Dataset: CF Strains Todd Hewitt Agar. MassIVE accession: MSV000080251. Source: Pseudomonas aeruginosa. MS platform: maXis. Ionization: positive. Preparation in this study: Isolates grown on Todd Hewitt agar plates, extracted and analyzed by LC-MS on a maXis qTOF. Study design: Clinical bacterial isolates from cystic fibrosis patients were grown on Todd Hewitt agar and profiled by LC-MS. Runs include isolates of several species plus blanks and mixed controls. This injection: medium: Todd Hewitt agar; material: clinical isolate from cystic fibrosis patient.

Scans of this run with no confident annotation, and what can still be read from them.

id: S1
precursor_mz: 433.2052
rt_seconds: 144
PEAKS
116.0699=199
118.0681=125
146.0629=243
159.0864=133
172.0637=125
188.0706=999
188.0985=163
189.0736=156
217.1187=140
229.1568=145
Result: By mass alone: 116.0699 C5H10NO2+. Formula: undetermined. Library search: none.

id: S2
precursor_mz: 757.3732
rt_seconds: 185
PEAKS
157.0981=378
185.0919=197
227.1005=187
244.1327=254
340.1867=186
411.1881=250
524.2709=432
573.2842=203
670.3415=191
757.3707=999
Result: C32H53N8O13+; most likely C32H52N8O13 as [M+H]+. No structure assigned. A better scan would help confirm this.
Annotated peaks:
757.3707 C32H53N8O13+ (precursor)
670.3415 C29H48N7O11+
244.1327 C15H18NO2+
185.0919 C8H13N2O3+

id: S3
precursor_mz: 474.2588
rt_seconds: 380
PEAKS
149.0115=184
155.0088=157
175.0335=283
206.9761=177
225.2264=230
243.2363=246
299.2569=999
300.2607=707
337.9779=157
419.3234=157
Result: Formula: undetermined. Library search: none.

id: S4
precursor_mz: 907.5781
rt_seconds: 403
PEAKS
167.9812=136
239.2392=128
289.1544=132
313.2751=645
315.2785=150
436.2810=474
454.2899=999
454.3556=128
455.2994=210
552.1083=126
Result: Tentative composition C42H89N2O14P2+.

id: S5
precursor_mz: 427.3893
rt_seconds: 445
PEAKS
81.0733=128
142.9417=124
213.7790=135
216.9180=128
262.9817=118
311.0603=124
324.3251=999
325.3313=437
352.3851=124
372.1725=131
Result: Tentative composition C25H51N2O3+.

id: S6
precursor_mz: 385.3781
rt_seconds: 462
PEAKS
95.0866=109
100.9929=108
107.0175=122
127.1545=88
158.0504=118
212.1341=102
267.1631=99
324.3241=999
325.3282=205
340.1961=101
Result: [M+H]+ of C23H48N2O2; a weak lead is N,N-dimethyl-3-(octadecanoylamino)propan-1-amine oxide, CCCCCCCCCCCCCCCCCC(=O)NCCC[N+](C)(C)[O-] or something close to it. A better scan would help confirm this.
Structure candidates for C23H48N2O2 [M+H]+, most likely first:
N,N-dimethyl-3-(octadecanoylamino)propan-1-amine oxide, CCCCCCCCCCCCCCCCCC(=O)NCCC[N+](C)(C)[O-]: 53%
CC(C)CCCCCCCCCCCCCCC(=O)NCCC[N+](C)(C)[O-]: 5%
something else: 42%
Annotated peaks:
324.3241 C21H42NO+

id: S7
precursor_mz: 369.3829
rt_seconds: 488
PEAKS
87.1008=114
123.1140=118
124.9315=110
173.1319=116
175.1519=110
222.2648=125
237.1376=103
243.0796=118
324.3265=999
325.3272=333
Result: Tentative composition C23H49N2O+.

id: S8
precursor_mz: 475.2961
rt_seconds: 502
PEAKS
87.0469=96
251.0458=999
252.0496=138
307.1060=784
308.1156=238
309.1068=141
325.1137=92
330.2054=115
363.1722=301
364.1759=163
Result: Tentative composition C28H44O4P+. Likely class: Organic phosphoric acids and derivatives.
Structure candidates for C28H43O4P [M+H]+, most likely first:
CC(C)(C)CC(C)(C)c1ccc(OP(=O)(O)Oc2ccc(C(C)(C)CC(C)(C)C)cc2)cc1: 20%
bis(4-tert-butylphenyl) 2-ethylhexyl phosphate, CCCCC(CC)COP(=O)(Oc1ccc(C(C)(C)C)cc1)Oc1ccc(C(C)(C)C)cc1: 12%
bis(2,4-ditert-butylphenyl) hydrogen phosphate, CC(C)(C)c1ccc(OP(=O)(O)Oc2ccc(C(C)(C)C)cc2C(C)(C)C)c(C(C)(C)C)c1: 4%
something else: 64%
Annotated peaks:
363.1722 C20H28O4P+
307.1060 C16H20O4P+
251.0458 C12H12O4P+

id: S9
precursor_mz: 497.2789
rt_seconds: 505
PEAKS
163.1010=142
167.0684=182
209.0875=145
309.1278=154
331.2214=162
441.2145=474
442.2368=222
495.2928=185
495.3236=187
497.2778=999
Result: Tentative composition C28H43NaO4P+. Another ion of the same compound would help confirm this.

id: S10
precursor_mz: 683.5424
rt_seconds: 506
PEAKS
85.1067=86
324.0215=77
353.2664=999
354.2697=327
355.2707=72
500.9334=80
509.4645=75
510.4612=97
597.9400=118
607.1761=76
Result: Composition C38H76NaO8+; not identified further. A better scan would help confirm this.

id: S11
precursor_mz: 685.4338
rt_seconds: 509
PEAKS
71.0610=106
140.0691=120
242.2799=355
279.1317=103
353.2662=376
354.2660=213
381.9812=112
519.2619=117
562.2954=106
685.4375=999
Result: Composition C42H63NaO4P+; not identified further. Another ion of the same compound would help confirm this.

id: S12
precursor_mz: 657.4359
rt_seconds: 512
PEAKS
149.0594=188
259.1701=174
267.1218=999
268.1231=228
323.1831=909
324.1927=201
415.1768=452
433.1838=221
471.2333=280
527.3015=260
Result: [M+H]+ of C39H60O8; best candidate, uncertain: CC(C)(C)c1cc(CCC(=O)OCC(CO)(CO)COC(=O)CCc2cc(C(C)(C)C)c(O)c(C(C)(C)C)c2)cc(C(C)(C)C)c1O. Likely class: Benzene and substituted derivatives.
Structure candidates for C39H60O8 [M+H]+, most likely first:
CC(C)(C)c1cc(CCC(=O)OCC(CO)(CO)COC(=O)CCc2cc(C(C)(C)C)c(O)c(C(C)(C)C)c2)cc(C(C)(C)C)c1O: 61%
CC(C)(C)c1cc(CCC(=O)OCC(C)(COC(=O)CCc2cc(C(C)(C)C)c(O)c(C(C)(C)C)c2)C(O)O)cc(C(C)(C)C)c1O: 7%
something else: 32%
Annotated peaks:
527.3015 C31H43O7+
471.2333 C27H35O7+
433.1838 C23H29O8+
415.1768 C23H27O7+
323.1831 C18H27O5+
267.1218 C14H19O5+
259.1701 C17H23O2+
149.0594 C9H9O2+

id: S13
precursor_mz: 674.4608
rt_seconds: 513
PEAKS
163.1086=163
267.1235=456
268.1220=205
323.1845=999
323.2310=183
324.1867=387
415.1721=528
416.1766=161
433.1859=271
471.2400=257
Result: [M+NH4]+ of C39H60O8, probably CC(C)(C)c1cc(CCC(=O)OCC(CO)(CO)COC(=O)CCc2cc(C(C)(C)C)c(O)c(C(C)(C)C)c2)cc(C(C)(C)C)c1O. Likely class: Benzene and substituted derivatives. A better scan would help confirm this.
Structure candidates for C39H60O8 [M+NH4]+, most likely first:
CC(C)(C)c1cc(CCC(=O)OCC(CO)(CO)COC(=O)CCc2cc(C(C)(C)C)c(O)c(C(C)(C)C)c2)cc(C(C)(C)C)c1O: 72%
something else: 28%
Annotated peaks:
433.1859 C23H29O8+
323.1845 C18H27O5+
267.1235 C14H19O5+

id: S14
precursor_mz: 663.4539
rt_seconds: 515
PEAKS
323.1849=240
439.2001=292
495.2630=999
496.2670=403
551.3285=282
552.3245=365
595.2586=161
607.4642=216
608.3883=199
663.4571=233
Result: C42H64O4P+; most likely C42H63O4P as [M+H]+. No structure assigned. Much of the strong signal is not assigned to this ion.

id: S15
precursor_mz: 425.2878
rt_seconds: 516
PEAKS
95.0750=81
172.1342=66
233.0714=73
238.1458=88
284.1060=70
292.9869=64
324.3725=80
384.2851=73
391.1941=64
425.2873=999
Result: Tentative composition C22H42NaO6+. Another ion of the same compound would help confirm this.

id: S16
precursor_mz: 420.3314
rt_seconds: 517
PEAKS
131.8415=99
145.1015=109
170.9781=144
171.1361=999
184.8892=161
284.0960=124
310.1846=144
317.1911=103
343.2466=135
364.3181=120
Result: Tentative composition C22H46NO6+.
Annotated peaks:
343.2466 C19H35O5+
171.1361 C10H19O2+
145.1015 C11H13+

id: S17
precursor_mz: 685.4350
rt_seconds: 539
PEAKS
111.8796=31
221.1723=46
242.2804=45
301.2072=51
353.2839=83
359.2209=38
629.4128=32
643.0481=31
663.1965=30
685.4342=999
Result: Composition C42H63NaO4P+; not identified further. Another ion of the same compound would help confirm this.

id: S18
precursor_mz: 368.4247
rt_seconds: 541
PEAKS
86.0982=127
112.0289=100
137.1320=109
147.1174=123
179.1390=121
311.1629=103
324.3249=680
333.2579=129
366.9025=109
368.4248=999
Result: Tentative composition C25H54N+. A better scan would help confirm this. Much of the strong signal is not assigned to this ion.

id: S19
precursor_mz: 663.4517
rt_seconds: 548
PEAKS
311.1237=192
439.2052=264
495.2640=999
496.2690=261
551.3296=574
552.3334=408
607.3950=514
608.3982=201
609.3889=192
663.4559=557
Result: [M+H]+ of C42H63O4P; best candidate, uncertain: Tris(2,4-di-tert-butylphenyl)phosphate, CC(C)(C)c1ccc(OP(=O)(Oc2ccc(C(C)(C)C)cc2C(C)(C)C)Oc2ccc(C(C)(C)C)cc2C(C)(C)C)c(C(C)(C)C)c1.

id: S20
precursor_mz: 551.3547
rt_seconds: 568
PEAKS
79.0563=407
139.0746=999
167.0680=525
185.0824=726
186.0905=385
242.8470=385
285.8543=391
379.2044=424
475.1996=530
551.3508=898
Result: Tentative composition C29H52NaO8+. A better scan would help confirm this.

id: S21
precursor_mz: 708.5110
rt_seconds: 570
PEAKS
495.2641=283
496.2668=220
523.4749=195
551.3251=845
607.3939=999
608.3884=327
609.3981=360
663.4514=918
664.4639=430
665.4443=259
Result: Mass differences fit C2H7N to 663.4514. Formula: undetermined. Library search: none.

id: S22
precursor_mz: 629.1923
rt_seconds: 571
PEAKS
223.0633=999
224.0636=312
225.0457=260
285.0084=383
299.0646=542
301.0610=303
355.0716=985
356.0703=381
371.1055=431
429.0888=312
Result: Tentative composition C27H34NO16+. What was isolated is the M+1 isotope of that ion.

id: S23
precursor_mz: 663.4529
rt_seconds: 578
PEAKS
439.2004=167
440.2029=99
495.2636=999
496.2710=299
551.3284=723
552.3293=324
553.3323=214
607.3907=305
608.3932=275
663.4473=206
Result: [M+H]+ of C42H63O4P; best candidate, uncertain: Tris(2,4-di-tert-butylphenyl)phosphate, CC(C)(C)c1ccc(OP(=O)(Oc2ccc(C(C)(C)C)cc2C(C)(C)C)Oc2ccc(C(C)(C)C)cc2C(C)(C)C)c(C(C)(C)C)c1.
Structure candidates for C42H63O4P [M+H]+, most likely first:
Tris(2,4-di-tert-butylphenyl)phosphate, CC(C)(C)c1ccc(OP(=O)(Oc2ccc(C(C)(C)C)cc2C(C)(C)C)Oc2ccc(C(C)(C)C)cc2C(C)(C)C)c(C(C)(C)C)c1: 58%
something else: 42%
Annotated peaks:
663.4473 C42H64O4P+ (precursor)
607.3907 C38H56O4P+
551.3284 C34H48O4P+
495.2636 C30H40O4P+
439.2004 C26H32O4P+

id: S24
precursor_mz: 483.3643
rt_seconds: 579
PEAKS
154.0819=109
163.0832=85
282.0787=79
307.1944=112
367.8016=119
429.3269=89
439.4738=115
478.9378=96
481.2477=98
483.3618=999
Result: Tentative composition C26H52NaO6+. Another ion of the same compound would help confirm this.

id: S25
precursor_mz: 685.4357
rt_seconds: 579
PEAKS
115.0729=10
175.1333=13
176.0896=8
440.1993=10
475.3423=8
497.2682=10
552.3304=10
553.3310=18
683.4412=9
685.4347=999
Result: Composition C42H63NaO4P+; not identified further. Another ion of the same compound would help confirm this.

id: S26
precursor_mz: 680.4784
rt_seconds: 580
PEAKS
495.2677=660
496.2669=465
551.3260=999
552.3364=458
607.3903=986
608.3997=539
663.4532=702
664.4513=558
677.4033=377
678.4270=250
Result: Tentative composition C42H67NO4P+.
Annotated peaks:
664.4513 C41H63NO4P+
663.4532 C42H64O4P+
607.3903 C38H56O4P+
551.3260 C34H48O4P+
495.2677 C30H40O4P+

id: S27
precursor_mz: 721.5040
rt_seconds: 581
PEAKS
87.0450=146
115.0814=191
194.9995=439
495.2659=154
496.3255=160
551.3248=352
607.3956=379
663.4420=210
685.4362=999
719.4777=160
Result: By mass alone: 87.0450 C4H7O2+. Formula: undetermined. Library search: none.

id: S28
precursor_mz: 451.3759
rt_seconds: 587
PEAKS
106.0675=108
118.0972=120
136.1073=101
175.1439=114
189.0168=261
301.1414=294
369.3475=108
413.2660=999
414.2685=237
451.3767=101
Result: By mass alone: 118.0972 C4H12N3O+. Formula: undetermined. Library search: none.

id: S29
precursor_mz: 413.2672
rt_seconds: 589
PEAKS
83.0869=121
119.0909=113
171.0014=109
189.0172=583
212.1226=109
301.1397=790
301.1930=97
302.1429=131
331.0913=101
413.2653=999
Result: [M+Na]+ of C24H38O4; a weak lead is Diisooctyl phthalate, CC(C)CCCCCOC(=O)c1ccccc1C(=O)OCCCCCC(C)C or something close to it.

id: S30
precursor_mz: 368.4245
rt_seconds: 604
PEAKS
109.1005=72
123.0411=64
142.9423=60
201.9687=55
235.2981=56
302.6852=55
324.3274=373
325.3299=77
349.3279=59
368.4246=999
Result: Tentative composition C25H54N+. A better scan would help confirm this.
